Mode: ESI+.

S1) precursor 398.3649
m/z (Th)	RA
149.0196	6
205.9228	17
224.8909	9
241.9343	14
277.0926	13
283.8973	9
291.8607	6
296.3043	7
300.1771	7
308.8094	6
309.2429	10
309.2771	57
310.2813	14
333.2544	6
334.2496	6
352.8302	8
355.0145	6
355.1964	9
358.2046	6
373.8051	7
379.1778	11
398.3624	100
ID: Ion formula probably C24H48NO3+. A better scan would help confirm this. Observed at 6.4 min.

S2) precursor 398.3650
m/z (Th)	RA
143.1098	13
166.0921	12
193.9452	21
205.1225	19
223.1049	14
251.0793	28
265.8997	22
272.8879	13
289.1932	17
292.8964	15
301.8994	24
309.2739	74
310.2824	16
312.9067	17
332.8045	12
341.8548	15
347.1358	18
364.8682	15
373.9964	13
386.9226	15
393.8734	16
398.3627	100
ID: Ion formula probably C24H48NO3+. A better scan would help confirm this. Much of the strong signal is not assigned to this ion. Observed at 6.4 min.

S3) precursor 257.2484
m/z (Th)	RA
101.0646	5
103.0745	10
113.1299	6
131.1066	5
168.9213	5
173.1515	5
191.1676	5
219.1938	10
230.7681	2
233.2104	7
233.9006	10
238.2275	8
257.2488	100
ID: Ion formula probably C16H33O2+. Observed at 7.6 min.

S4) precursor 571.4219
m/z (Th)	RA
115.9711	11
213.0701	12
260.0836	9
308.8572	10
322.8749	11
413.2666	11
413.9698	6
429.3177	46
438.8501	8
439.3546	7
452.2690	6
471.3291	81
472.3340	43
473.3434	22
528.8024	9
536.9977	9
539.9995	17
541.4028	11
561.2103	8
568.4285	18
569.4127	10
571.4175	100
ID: Ion formula probably C30H60NaO8+. This ion alone may not settle the call. Observed at 8.3 min.
Assigned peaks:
m/z 571.4175 C30H60NaO8+ (precursor)
m/z 541.4028 C29H58NaO7+ loss of CH2O
m/z 471.3291 C24H48NaO7+

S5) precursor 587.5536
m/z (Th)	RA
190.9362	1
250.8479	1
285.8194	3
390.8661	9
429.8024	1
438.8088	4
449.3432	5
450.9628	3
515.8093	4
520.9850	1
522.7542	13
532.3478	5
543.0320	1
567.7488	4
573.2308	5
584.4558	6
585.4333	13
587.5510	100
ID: The ion is C36H72N2NaO2+. This ion alone may not settle the call. Observed at 8.6 min.

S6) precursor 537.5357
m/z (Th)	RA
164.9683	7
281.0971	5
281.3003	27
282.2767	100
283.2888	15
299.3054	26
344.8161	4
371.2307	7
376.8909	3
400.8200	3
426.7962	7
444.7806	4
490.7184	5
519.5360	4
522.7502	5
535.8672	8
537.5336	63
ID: [M+H]+ of C34H68N2O2; a weak lead is N-[2-(hexadecanoylamino)ethyl]hexadecanamide, CCCCCCCCCCCCCCCC(=O)NCCNC(=O)CCCCCCCCCCCCCCC or something close to it. Likely class: Fatty Acyls. A better scan would help confirm this. Observed at 8.8 min.
Structure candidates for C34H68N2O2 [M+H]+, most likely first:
N-[2-(hexadecanoylamino)ethyl]hexadecanamide, CCCCCCCCCCCCCCCC(=O)NCCNC(=O)CCCCCCCCCCCCCCC: 0.59
none of these: 0.41
Assigned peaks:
m/z 537.5336 C34H69N2O2+ (precursor)
m/z 299.3054 C18H39N2O+
m/z 282.2767 C18H36NO+

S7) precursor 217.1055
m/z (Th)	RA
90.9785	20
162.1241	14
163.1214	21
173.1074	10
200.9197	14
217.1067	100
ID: Reads as inorganic or metal-containing ion. A better scan would help confirm this. Observed at 9.2 min.

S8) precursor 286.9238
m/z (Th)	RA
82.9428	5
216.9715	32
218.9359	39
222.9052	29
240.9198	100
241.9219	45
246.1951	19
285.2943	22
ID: Reads as inorganic or metal-containing ion. Observed at 9.2 min.

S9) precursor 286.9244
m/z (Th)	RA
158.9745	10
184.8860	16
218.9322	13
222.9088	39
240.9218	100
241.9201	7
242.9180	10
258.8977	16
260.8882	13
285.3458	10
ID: Reads as inorganic or metal-containing ion. A better scan would help confirm this. Observed at 9.4 min.

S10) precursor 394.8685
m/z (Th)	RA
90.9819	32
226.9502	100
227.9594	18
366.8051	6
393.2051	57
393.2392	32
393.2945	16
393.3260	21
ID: Likely salt cluster ion: C3H7O8Cl2Na5K+. A better scan would help confirm this. Observed at 9.5 min.

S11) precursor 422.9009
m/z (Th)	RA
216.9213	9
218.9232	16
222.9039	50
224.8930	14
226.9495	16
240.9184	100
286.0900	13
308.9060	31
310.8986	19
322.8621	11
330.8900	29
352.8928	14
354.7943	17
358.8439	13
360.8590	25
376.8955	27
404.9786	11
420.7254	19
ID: Reads as inorganic or metal-containing ion. A better scan would help confirm this. Observed at 9.5 min.

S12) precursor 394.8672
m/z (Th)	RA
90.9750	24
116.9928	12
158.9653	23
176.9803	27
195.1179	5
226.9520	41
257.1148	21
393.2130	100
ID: Reads as inorganic or metal-containing ion. Observed at 9.6 min.

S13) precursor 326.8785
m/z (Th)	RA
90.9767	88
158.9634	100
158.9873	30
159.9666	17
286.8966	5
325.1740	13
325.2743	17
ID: Reads as inorganic or metal-containing ion. Observed at 9.6 min.

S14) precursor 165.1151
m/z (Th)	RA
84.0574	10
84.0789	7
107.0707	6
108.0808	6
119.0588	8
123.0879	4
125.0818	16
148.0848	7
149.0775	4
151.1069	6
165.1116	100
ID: Ion formula probably C8H13N4+. A better scan would help confirm this. Observed at 9.9 min.
Assigned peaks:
m/z 125.0818 C5H9N4+ loss of C3H4
m/z 119.0588 C7H7N2+ loss of CH6N2
m/z 108.0808 C7H10N+ loss of CH3N3
m/z 84.0574 C3H6N3+ loss of C5H7N

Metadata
Source: Homo sapiens
Mass spectrometer: maXis
Study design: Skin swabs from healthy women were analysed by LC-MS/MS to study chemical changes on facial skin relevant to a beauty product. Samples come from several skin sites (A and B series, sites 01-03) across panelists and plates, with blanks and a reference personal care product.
Material: facial skin swab
Clinical group: healthy
Method: C18 reverse phase, ESI positive, maXis
Extract: ethanol-water 1:1
Title: Shiseido skin samples
MassIVE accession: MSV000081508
